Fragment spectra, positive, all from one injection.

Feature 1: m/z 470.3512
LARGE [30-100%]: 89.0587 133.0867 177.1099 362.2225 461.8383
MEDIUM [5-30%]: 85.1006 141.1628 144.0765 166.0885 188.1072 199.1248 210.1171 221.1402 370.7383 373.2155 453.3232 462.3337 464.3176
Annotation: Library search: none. No confident formula. Precursor loses NH3 to 453.3232. Fragments with one fitting formula: 141.1628 C10H21+, 133.0867 C6H13O3+, 89.0587 C4H9O2+, 85.1006 C6H13+. Possible markers: 133.0867 (polyethylene glycol unit), 89.0587 (polyethylene glycol unit). RT = 6.9 min

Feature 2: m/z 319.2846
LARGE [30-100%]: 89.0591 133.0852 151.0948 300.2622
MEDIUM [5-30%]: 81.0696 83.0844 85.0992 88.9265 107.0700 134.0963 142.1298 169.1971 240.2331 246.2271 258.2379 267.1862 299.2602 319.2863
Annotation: [M+H]+ of C18H38O4; a weak lead is Triethylene Glycol Monododecyl Ether, CCCCCCCCCCCCOCCOCCOCCO or something close to it. Much of the strong signal is not assigned to this ion. RT = 6.7 min

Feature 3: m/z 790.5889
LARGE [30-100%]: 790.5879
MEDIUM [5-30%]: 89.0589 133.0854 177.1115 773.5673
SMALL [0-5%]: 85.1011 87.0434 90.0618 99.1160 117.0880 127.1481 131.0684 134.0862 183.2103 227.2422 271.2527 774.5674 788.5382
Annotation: Ion C39H84NO14+, likely [M+NH4]+ of C39H80O14; structure open. Likely class: Organooxygen compounds. RT = 6.9 min.
Ranked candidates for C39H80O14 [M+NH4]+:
- CCCCCCCCCCCCCOCCOCCOCCOCCOCCOCCOCCOCCOCCOCCOCCOCCOCCO 0.37
- CC(C)CCCCCCCCCCOCCOCCOCCOCCOCCOCCOCCOCCOCCOCCOCCOCCOCCO 0.06
- not listed 0.57
Fragment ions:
- 790.5879 = C39H84NO14+ (precursor)
- 183.2103 = C13H27+
- 177.1115 = C8H17O4+
- 133.0854 = C6H13O3+
- 127.1481 = C9H19+
- 99.1160 = C7H15+
- 89.0589 = C4H9O2+
- 87.0434 = C4H7O2+
- 85.1011 = C6H13+

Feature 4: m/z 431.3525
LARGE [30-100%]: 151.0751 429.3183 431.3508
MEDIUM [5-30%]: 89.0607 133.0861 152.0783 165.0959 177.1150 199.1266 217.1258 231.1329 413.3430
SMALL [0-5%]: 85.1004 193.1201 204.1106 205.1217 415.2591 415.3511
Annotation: Best ion formula, uncertain: C28H47O3+. RT = 6.9 min.
Fragment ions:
- 431.3508 = C28H47O3+ (precursor)
- 413.3430 = C28H45O2+
- 205.1217 = C13H17O2+
- 151.0751 = C9H11O2+
- 85.1004 = C6H13+

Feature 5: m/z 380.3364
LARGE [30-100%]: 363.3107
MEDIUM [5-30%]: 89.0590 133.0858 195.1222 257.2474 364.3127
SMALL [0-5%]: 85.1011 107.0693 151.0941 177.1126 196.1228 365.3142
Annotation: Likely 3,6,9,12-Tetraoxatetracosan-1-ol, CCCCCCCCCCCCOCCOCCOCCOCCO or a close isomer (C20H42O5, [M+NH4]+). Likely class: Organooxygen compounds. RT = 6.7 min.
Ranked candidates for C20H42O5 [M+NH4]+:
- 3,6,9,12-Tetraoxatetracosan-1-ol, CCCCCCCCCCCCOCCOCCOCCOCCO 0.84
- not listed 0.16
Fragment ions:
- 363.3107 = C20H43O5+
- 195.1222 = C8H19O5+
- 85.1011 = C6H13+

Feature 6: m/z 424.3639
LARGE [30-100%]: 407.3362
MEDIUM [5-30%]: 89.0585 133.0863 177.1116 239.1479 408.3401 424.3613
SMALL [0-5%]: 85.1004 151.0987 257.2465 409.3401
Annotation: Likely Laureth-5, CCCCCCCCCCCCOCCOCCOCCOCCOCCO or a close isomer (C22H46O6, [M+NH4]+). Likely class: Organooxygen compounds. RT = 6.7 min.
Ranked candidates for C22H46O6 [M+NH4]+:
- Laureth-5, CCCCCCCCCCCCOCCOCCOCCOCCOCCO 0.81
- CCCCCCCCC(C)CCOCCOCCOCCOCCOCCO 0.03
- not listed 0.16
Fragment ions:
- 424.3613 = C22H50NO6+ (precursor)
- 407.3362 = C22H47O6+
- 239.1479 = C10H23O6+
- 85.1004 = C6H13+

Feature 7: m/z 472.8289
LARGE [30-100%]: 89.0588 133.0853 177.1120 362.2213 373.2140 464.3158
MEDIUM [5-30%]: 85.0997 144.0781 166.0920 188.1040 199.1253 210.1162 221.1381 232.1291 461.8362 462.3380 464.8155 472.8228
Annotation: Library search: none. No confident formula. Fragments with one fitting formula: 89.0588 C4H9O2+. Possible markers: 89.0588 (polyethylene glycol unit). RT = 6.9 min

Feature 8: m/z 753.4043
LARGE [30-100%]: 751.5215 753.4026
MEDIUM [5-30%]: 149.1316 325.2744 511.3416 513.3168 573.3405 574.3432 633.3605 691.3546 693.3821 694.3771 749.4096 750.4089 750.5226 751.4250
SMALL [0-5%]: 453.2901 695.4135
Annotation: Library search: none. No confident formula. Precursor loses C2H4O2 to 693.3821, C6H12O6 to 573.3405. Fragments with one fitting formula: 149.1316 C11H17+. RT = 6.8 min

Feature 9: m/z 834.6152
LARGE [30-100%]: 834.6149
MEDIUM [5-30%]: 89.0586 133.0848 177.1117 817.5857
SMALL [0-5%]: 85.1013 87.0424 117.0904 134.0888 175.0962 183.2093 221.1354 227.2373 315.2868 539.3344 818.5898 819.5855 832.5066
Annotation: [M+NH4]+ of C41H84O15; a weak lead is CCCCCCCCCCCCCOCCOCCOCCOCCOCCOCCOCCOCCOCCOCCOCCOCCOCCOCCO or something close to it. Likely class: Organooxygen compounds. RT = 6.9 min.
Ranked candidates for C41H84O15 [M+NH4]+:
- CCCCCCCCCCCCCOCCOCCOCCOCCOCCOCCOCCOCCOCCOCCOCCOCCOCCOCCO 0.37
- CC(C)CCCCCCCCCCOCCOCCOCCOCCOCCOCCOCCOCCOCCOCCOCCOCCOCCOCCO 0.05
- not listed 0.58
Fragment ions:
- 834.6149 = C41H88NO15+ (precursor)
- 817.5857 = C41H85O15+
- 315.2868 = C19H39O3+
- 227.2373 = C15H31O+
- 183.2093 = C13H27+
- 177.1117 = C8H17O4+
- 175.0962 = C8H15O4+
- 133.0848 = C6H13O3+
- 117.0904 = C6H13O2+
- 89.0586 = C4H9O2+
- 85.1013 = C6H13+

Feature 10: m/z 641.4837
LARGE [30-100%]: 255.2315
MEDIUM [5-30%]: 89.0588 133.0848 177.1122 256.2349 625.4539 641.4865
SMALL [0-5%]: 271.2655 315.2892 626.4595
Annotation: Ion C33H69O11+, likely [M+H]+ of C33H68O11; structure open. Likely class: Organooxygen compounds. RT = 7.0 min.
Ranked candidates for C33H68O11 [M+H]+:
- C13-Alcohol-10-ethoxylate, CCCCCCCCCCCCCOCCOCCOCCOCCOCCOCCOCCOCCOCCOCCO 0.46
- not listed 0.54
Fragment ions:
- 641.4865 = C33H69O11+ (precursor)
- 625.4539 = C32H65O11+
- 255.2315 = C16H31O2+
- 177.1122 = C8H17O4+
- 133.0848 = C6H13O3+
- 89.0588 = C4H9O2+

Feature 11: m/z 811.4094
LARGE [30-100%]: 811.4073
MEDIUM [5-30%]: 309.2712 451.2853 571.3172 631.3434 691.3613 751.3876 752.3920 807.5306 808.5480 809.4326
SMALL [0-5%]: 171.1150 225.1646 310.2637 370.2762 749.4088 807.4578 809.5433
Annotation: Best ion formula, uncertain: C39H64NaO16+. A better scan would help confirm this. RT = 6.8 min

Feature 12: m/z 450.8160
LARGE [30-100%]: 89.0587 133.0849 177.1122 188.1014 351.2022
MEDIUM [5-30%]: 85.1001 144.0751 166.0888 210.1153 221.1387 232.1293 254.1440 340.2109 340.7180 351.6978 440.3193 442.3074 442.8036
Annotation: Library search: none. No confident formula. Fragments with one fitting formula: 89.0587 C4H9O2+, 85.1001 C6H13+. Possible markers: 89.0587 (polyethylene glycol unit). RT = 6.9 min

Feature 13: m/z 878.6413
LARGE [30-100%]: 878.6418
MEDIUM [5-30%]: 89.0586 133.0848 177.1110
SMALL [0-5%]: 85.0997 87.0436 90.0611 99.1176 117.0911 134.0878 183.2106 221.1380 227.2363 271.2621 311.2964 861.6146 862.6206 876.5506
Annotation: Best ion formula, uncertain: C43H92NO16+. RT = 6.9 min.
Ranked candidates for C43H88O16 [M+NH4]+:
- CCCCCCCCCCCCCOCCOCCOCCOCCOCCOCCOCCOCCOCCOCCOCCOCCOCCOCCOCCO 0.36
- CC(C)CCCCCCCCCCOCCOCCOCCOCCOCCOCCOCCOCCOCCOCCOCCOCCOCCOCCOCCO 0.07
- not listed 0.57
Fragment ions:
- 878.6418 = C43H92NO16+ (precursor)
- 861.6146 = C43H89O16+
- 271.2621 = C17H35O2+
- 227.2363 = C15H31O+
- 221.1380 = C10H21O5+
- 183.2106 = C13H27+
- 177.1110 = C8H17O4+
- 133.0848 = C6H13O3+
- 117.0911 = C6H13O2+
- 99.1176 = C7H15+
- 89.0586 = C4H9O2+
- 87.0436 = C4H7O2+

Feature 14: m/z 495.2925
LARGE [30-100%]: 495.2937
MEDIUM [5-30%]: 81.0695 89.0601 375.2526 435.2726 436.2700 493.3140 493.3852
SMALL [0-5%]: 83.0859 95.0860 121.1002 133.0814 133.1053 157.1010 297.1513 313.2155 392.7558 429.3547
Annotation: Best ion formula, uncertain: C25H44NaO8+. RT = 6.8 min

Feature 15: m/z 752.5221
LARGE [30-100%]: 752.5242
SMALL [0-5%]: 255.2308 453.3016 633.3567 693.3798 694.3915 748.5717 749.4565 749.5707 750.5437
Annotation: Best ion formula, uncertain: C42H75NO8P+. A better scan would help confirm this. RT = 6.9 min

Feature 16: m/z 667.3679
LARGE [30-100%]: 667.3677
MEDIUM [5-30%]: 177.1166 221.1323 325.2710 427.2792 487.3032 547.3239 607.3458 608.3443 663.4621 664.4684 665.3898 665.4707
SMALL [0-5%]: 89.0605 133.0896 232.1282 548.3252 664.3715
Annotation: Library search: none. No confident formula. Precursor loses C2H4O2 to 607.3458, C6H12O6 to 487.3032. Fragments with one fitting formula: 89.0605 C4H9O2+. RT = 6.8 min

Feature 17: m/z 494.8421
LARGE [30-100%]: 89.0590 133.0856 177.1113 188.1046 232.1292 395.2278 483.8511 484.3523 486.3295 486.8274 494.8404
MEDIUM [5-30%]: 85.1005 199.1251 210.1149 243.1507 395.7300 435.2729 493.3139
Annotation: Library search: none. No confident formula. Fragments with one fitting formula: 89.0590 C4H9O2+, 85.1005 C6H13+. Possible markers: 89.0590 (polyethylene glycol unit). RT = 6.9 min

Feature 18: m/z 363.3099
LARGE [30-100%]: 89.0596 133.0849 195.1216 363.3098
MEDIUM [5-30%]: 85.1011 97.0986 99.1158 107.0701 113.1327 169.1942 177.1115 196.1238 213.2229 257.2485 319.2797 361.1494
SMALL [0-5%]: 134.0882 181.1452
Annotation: [M+H]+ of C20H42O5; a weak lead is 3,6,9,12-Tetraoxatetracosan-1-ol, CCCCCCCCCCCCOCCOCCOCCOCCO or something close to it. RT = 6.7 min.
Ranked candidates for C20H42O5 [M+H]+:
- 3,6,9,12-Tetraoxatetracosan-1-ol, CCCCCCCCCCCCOCCOCCOCCOCCO 0.40
- not listed 0.60
Fragment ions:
- 363.3098 = C20H43O5+ (precursor)
- 257.2485 = C16H33O2+
- 195.1216 = C8H19O5+
- 169.1942 = C12H25+
- 113.1327 = C8H17+
- 107.0701 = C4H11O3+
- 99.1158 = C7H15+
- 85.1011 = C6H13+

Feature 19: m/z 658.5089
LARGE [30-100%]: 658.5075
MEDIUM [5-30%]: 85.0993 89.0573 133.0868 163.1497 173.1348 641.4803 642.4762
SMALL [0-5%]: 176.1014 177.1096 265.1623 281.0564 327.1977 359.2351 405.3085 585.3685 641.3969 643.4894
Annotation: Best ion formula, uncertain: C33H72NO11+. A better scan would help confirm this. RT = 6.8 min

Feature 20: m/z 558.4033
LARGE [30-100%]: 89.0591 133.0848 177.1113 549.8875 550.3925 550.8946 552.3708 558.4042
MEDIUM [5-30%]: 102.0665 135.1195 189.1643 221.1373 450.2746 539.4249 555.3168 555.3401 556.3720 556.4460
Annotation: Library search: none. No confident formula. Fragments with one fitting formula: 89.0591 C4H9O2+. Possible markers: 89.0591 (polyethylene glycol unit). RT = 6.8 min

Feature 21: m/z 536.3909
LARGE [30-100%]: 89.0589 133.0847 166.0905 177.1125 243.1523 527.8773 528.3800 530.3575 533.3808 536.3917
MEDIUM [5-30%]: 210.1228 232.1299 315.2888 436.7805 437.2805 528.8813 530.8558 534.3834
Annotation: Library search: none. No confident formula. Fragments with one fitting formula: 89.0589 C4H9O2+. Possible markers: 89.0589 (polyethylene glycol unit). RT = 6.8 min

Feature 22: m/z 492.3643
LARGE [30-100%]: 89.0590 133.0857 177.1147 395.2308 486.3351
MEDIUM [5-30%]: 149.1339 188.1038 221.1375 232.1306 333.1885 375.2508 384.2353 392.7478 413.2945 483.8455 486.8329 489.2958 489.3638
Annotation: Best ion formula, uncertain: C27H51NNaO5+. RT = 6.9 min.
Fragment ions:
- 375.2508 = C21H36NaO4+
- 232.1306 = C12H19NNaO2+
- 188.1038 = C10H15NNaO+

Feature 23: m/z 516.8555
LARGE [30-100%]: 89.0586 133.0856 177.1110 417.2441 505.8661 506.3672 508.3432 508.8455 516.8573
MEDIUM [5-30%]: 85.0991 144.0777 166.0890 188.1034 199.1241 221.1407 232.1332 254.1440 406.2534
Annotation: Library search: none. No confident formula. Fragments with one fitting formula: 89.0586 C4H9O2+. Possible markers: 89.0586 (polyethylene glycol unit). RT = 6.8 min

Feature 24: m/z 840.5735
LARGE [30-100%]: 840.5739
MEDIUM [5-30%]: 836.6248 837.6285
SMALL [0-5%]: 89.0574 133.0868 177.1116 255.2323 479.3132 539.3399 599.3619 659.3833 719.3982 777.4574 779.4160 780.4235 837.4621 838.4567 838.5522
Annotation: Best ion formula, uncertain: C44H84NNaO10P+. This ion alone may not settle the call. RT = 6.9 min

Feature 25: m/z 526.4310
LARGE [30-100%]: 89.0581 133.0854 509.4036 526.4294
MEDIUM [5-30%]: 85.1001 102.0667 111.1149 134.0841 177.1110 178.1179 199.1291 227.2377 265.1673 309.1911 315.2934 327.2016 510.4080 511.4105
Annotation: Ion C27H60NO8+, likely [M+NH4]+ of C27H56O8; structure open. Likely class: Organooxygen compounds. RT = 6.8 min.
Ranked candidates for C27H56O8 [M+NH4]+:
- CCCCCCCCCCCCCOCCOCCOCCOCCOCCOCCOCCO 0.23
- CC(C)CCCCCCCCCCOCCOCCOCCOCCOCCOCCOCCO 0.16
- not listed 0.61
Fragment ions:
- 526.4294 = C27H60NO8+ (precursor)
- 509.4036 = C27H57O8+
- 327.2016 = C14H31O8+
- 227.2377 = C15H31O+
- 85.1001 = C6H13+

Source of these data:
Organism: Homo sapiens
Instrument: maXis
Study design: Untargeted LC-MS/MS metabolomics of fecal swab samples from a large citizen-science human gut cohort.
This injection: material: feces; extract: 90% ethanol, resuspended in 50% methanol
Title: AmericanGut3K dataset
Accession: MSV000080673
